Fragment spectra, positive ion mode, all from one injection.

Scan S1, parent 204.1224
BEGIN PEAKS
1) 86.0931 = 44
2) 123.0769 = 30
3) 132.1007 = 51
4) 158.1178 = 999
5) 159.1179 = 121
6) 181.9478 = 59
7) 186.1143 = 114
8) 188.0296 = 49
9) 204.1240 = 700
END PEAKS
Ion formula C9H18NO4+; adduct and structure open. Likely class: Carboxylic acids and derivatives. A better scan would help confirm this. Estimated probability 0.95. RT 2.8 min.
Peak assignments: 132.1007 C6H14NO2+ (loss of C3H4O2); 158.1178 C8H16NO2+ (loss of CH2O2); 204.1240 C9H18NO4+ (precursor)

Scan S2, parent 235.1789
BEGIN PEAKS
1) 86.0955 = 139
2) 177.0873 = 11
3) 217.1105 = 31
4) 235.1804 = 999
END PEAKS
C14H23N2O+; most likely C14H22N2O as [M+H]+. No structure assigned. Estimated probability 0.82. RT 2.2 min.
Peak assignments: 86.0955 C5H12N+; 235.1804 C14H23N2O+ (precursor)

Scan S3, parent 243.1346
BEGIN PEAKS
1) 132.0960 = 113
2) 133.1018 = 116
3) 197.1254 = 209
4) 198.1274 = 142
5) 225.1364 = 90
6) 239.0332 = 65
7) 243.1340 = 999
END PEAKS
Ion formula C11H19N2O4+; adduct and structure open. A better scan would help confirm this. RT 2.6 min.

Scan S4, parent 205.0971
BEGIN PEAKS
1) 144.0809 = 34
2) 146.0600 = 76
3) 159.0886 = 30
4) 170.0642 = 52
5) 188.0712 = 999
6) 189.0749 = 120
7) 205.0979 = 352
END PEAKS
[M+H]+ of C11H12N2O2, probably Tryptophan, NC(Cc1c[nH]c2ccccc12)C(=O)O. Likely class: Indoles and derivatives. Estimated probability 0.82. RT 1.8 min.
Chance of each structure for C11H12N2O2 [M+H]+: Tryptophan, NC(Cc1c[nH]c2ccccc12)C(=O)O: 0.82; none of these: 0.18
Peak assignments: 146.0600 C9H8NO+ (loss of C2H5NO); 188.0712 C11H10NO2+ (loss of NH3); 205.0979 C11H13N2O2+ (precursor)

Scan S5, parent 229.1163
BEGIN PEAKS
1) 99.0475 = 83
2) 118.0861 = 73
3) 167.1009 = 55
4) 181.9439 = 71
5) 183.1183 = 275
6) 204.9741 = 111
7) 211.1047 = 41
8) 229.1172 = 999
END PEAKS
Ion formula C10H17N2O4+; adduct and structure open. A better scan would help confirm this. RT 1.8 min.

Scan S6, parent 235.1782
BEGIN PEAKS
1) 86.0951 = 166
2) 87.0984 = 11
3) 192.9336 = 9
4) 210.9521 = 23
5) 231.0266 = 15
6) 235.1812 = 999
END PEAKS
C14H23N2O+; most likely C14H22N2O as [M+H]+. No structure assigned. A better scan would help confirm this. Estimated probability 0.87. RT 2.3 min.
Peak assignments: 86.0951 C5H12N+; 235.1812 C14H23N2O+ (precursor)

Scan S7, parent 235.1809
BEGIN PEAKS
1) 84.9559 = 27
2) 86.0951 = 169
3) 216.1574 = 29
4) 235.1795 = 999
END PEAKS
C14H23N2O+; most likely C14H22N2O as [M+H]+. No structure assigned. Estimated probability 0.77. RT 2.2 min.
Peak assignments: 86.0951 C5H12N+; 235.1795 C14H23N2O+ (precursor)

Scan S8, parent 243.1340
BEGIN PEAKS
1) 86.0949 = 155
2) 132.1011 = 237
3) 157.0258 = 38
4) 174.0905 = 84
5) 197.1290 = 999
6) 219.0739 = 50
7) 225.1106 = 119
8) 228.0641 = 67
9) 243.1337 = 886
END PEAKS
Tentatively Pyroglutamylleucine, CC(C)CC(NC(=O)C1CCC(=O)N1)C(=O)O or a related isomer (C11H18N2O4, [M+H]+). Likely class: Carboxylic acids and derivatives. Estimated probability 0.51. RT 2.4 min.
Chance of each structure for C11H18N2O4 [M+H]+: Pyroglutamylleucine, CC(C)CC(NC(=O)C1CCC(=O)N1)C(=O)O: 0.43; PyroglutamylIsoleucine, CCC(C)C(NC(=O)C1CCC(=O)N1)C(=O)O: 0.09; none of these: 0.48
Peak assignments: 132.1011 C6H14NO2+; 197.1290 C10H17N2O2+ (loss of CH2O2); 243.1337 C11H19N2O4+ (precursor)

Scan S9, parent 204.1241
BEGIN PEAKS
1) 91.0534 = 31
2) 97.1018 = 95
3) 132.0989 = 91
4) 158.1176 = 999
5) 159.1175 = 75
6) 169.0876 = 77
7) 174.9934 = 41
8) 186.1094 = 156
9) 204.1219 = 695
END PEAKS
Ion formula C9H18NO4+; adduct and structure open. A better scan would help confirm this. Estimated probability 0.95. RT 2.8 min.
Peak assignments: 97.1018 C7H13+; 158.1176 C8H16NO2+ (loss of CH2O2); 204.1219 C9H18NO4+ (precursor)

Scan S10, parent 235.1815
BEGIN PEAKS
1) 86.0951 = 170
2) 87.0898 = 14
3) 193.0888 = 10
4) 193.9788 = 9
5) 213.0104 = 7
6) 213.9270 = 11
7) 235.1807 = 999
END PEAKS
Tentative composition C14H23N2O+. Estimated probability 0.65. RT 2.2 min.
Peak assignments: 86.0951 C5H12N+; 235.1807 C14H23N2O+ (precursor)

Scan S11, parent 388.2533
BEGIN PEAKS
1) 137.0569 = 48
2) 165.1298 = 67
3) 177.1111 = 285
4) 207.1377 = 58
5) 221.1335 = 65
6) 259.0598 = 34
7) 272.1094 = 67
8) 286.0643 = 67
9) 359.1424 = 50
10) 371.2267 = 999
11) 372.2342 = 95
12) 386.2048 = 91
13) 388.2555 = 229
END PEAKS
[M+NH4]+ of C16H34O9, probably Octaethylene glycol, OCCOCCOCCOCCOCCOCCOCCOCCO. Likely class: Organooxygen compounds. Estimated probability 0.85. RT 2.6 min.
Chance of each structure for C16H34O9 [M+NH4]+: Octaethylene glycol, OCCOCCOCCOCCOCCOCCOCCOCCO: 0.85; none of these: 0.15
Peak assignments: 177.1111 C8H17O4+ (*CCOCCOCCOCCO); 207.1377 C13H19O2+; 371.2267 C16H35O9+ (loss of NH3); 388.2555 C16H38NO9+ (precursor)

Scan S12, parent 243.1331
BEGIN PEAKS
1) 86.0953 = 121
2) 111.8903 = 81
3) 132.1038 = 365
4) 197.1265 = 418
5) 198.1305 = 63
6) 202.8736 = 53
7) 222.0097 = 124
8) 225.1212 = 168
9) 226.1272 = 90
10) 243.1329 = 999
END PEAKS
Ion formula C11H19N2O4+; adduct and structure open. A better scan would help confirm this. RT 2.5 min.

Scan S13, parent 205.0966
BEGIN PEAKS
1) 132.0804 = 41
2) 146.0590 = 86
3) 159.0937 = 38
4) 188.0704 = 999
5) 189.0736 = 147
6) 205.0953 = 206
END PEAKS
[M+H]+ of C11H12N2O2, probably Tryptophan, NC(Cc1c[nH]c2ccccc12)C(=O)O. Likely class: Indoles and derivatives. Estimated probability 0.82. RT 1.8 min.
Chance of each structure for C11H12N2O2 [M+H]+: Tryptophan, NC(Cc1c[nH]c2ccccc12)C(=O)O: 0.82; none of these: 0.18
Peak assignments: 132.0804 C9H10N+ (*Cc1c[nH]c2ccccc12); 146.0590 C9H8NO+ (loss of C2H5NO); 188.0704 C11H10NO2+ (loss of NH3); 205.0953 C11H13N2O2+ (precursor)

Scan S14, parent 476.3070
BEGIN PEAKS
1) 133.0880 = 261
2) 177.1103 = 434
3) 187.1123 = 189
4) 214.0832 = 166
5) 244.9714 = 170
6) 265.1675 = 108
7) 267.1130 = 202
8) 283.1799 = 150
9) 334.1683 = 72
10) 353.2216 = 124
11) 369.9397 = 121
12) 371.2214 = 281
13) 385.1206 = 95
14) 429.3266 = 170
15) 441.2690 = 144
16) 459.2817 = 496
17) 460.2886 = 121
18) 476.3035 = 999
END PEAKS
Tentative composition C20H46NO11+. A better scan would help confirm this. RT 2.9 min.

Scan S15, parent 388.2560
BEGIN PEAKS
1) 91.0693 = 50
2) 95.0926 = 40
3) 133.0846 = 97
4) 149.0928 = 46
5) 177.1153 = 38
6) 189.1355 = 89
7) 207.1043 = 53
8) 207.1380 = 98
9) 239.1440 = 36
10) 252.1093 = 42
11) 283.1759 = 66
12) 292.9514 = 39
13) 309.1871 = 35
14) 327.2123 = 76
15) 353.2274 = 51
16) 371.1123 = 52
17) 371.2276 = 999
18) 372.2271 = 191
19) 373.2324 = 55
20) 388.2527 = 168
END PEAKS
[M+NH4]+ of C16H34O9, probably Octaethylene glycol, OCCOCCOCCOCCOCCOCCOCCOCCO. A better scan would help confirm this. Estimated probability 0.80. RT 2.6 min.
Chance of each structure for C16H34O9 [M+NH4]+: Octaethylene glycol, OCCOCCOCCOCCOCCOCCOCCOCCO: 0.80; none of these: 0.20
Peak assignments: 133.0846 C6H13O3+ (*CCOCCOCCO); 207.1380 C13H19O2+; 283.1759 C12H27O7+ (*OCCOCCOCCOCCOCCOCCO); 371.2276 C16H35O9+ (loss of NH3); 388.2527 C16H38NO9+ (precursor)

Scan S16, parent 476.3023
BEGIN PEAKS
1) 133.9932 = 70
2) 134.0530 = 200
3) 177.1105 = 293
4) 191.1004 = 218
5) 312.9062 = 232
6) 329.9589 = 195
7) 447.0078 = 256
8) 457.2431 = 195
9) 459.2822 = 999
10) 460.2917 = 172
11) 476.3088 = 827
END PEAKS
Tentative composition C20H46NO11+. A better scan would help confirm this. RT 2.7 min.

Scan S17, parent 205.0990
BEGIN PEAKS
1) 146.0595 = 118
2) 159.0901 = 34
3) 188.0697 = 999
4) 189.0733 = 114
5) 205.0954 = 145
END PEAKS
C11H13N2O2+; most likely C11H12N2O2 as [M+H]+. No structure assigned. Estimated probability 0.85. RT 1.8 min.
Chance of each structure for C11H12N2O2 [M+H]+: 2-(1H-indol-3-ylmethylamino)acetic acid, O=C(O)CNCc1c[nH]c2ccccc12: 0.20; Tryptophan, NC(Cc1c[nH]c2ccccc12)C(=O)O: 0.04; none of these: 0.76
Peak assignments: 146.0595 C9H8NO+ (loss of C2H5NO); 188.0697 C11H10NO2+ (loss of NH3); 205.0954 C11H13N2O2+ (precursor)

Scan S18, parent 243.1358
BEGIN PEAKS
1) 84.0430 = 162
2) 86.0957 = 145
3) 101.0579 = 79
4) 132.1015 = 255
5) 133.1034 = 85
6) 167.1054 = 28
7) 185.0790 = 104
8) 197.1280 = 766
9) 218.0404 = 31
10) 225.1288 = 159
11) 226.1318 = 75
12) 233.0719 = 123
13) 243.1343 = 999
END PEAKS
C11H19N2O4+; most likely C11H18N2O4 as [M+H]+. No structure assigned. A better scan would help confirm this. Estimated probability 0.77. RT 2.6 min.
Chance of each structure for C11H18N2O4 [M+H]+: Pyroglutamylleucine, CC(C)CC(NC(=O)C1CCC(=O)N1)C(=O)O: 0.31; PyroglutamylIsoleucine, CCC(C)C(NC(=O)C1CCC(=O)N1)C(=O)O: 0.08; 2-[(5-oxopyrrolidine-2-carbonyl)amino]hexanoic acid, CCCCC(NC(=O)C1CCC(=O)N1)C(=O)O: 0.04; none of these: 0.57
Peak assignments: 86.0957 C5H12N+; 132.1015 C6H14NO2+; 197.1280 C10H17N2O2+ (loss of CH2O2); 243.1343 C11H19N2O4+ (precursor)

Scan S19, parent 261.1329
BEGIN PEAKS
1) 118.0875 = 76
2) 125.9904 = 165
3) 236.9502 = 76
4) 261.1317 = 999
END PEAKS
Tentative composition C10H22NaO6+. This ion alone may not settle the call. RT 2.1 min.

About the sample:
Organism or sample type: Homo sapiens
Acquired on: maXis
Preparation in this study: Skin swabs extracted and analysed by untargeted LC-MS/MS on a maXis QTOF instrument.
Clinical group: healthy
Material: skin swab
Title: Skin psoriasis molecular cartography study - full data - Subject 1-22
